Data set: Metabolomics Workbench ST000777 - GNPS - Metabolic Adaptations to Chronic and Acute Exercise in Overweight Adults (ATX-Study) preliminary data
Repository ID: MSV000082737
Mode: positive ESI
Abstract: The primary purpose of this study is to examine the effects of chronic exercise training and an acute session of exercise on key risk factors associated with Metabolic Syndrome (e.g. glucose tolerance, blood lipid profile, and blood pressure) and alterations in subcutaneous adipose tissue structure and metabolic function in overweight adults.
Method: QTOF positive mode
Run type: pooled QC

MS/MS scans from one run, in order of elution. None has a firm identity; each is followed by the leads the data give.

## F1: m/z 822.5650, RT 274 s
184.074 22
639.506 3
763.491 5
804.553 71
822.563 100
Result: Probably PC 38:6;O, C46H80NO9P, as [M+H]+. (p = 0.83).
Peak formulas, by exact mass: m/z 184.074 C5H15NO4P+ | m/z 763.491 C43H72O9P+ (C3H9N lost) | m/z 804.553 C46H79NO8P+ (H2O lost) | m/z 822.563 precursor

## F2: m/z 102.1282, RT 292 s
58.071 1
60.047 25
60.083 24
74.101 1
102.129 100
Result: Ion formula probably C6H16N+.

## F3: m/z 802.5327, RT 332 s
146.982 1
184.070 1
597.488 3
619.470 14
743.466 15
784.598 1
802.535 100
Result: Probably PC 36:5, C44H78NO8P, as [M+Na]+. (p = 0.86).
Peak formulas, by exact mass: m/z 146.982 C2H5NaO4P+ | m/z 743.466 C41H69NaO8P+ (C3H9N lost) | m/z 802.535 precursor

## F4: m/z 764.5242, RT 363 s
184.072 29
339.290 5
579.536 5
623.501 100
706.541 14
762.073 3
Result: The ion is C43H75NO8P+.

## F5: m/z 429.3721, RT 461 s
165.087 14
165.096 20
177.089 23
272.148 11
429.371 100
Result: Ion formula probably C29H49O2+. This scan alone may not settle the call.

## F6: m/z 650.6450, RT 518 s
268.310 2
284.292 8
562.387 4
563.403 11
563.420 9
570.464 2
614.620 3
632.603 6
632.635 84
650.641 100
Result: Ion C42H84NO3+, likely [M+H]+ of C42H83NO3; structure open. Likely class: Sphingolipids. This scan alone may not settle the call. (p = 0.86).
Peak formulas, by exact mass: m/z 632.635 C42H82NO2+ (H2O lost) | m/z 650.641 precursor

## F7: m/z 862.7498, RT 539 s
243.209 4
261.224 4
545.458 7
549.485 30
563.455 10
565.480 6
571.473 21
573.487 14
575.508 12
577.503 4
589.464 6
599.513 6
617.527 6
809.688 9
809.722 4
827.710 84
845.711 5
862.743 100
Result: Ion C53H100NO7+, likely [M+NH4]+ of C53H96O7; structure open. (p = 0.88).
Peak formulas, by exact mass: m/z 545.458 C35H61O4+ | m/z 549.485 C35H65O4+ | m/z 563.455 C34H61NO5+• | m/z 565.480 C35H65O5+ | m/z 573.487 C37H65O4+ | m/z 577.503 C33H69O7+ | m/z 809.722 C50H97O7+ (C3H3N lost) | m/z 827.710 C53H95O6+ (H2O + NH3 lost) | m/z 862.743 precursor

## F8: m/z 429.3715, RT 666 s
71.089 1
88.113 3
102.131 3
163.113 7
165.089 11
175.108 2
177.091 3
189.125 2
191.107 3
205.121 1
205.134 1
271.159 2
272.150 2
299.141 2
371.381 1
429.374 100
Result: The ion is C29H49O2+.

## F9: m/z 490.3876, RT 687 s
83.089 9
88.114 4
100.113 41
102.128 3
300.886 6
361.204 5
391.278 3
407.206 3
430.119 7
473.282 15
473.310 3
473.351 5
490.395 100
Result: Fragments with one fitting formula: 102.128 C6H16N+, 100.113 C6H14N+. No confident formula. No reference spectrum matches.

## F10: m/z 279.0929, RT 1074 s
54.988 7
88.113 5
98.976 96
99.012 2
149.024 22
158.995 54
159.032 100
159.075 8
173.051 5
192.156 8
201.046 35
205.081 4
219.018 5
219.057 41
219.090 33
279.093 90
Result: Likely metal adduct ion. (p = 0.62)

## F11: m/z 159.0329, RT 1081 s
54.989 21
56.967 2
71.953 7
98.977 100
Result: Likely inorganic or metal-containing ion. (p = 0.80)

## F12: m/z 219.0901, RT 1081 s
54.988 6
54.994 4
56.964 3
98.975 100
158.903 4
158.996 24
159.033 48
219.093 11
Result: Likely metal adduct ion. (p = 0.71)

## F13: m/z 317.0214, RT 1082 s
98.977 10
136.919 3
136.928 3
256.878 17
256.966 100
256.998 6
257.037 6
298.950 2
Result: Likely inorganic or metal-containing ion. (p = 0.80)

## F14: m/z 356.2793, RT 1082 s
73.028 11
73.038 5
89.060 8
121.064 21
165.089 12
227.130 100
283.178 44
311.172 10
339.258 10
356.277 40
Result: The ion is C20H38NO4+.

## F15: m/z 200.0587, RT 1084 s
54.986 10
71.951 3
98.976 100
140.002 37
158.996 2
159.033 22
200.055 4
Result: Reads as calcium adduct ion (CaC7H14NO3+). (p = 0.58)

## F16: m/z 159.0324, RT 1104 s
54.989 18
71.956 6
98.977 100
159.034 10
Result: Likely inorganic or metal-containing ion. (p = 0.80)
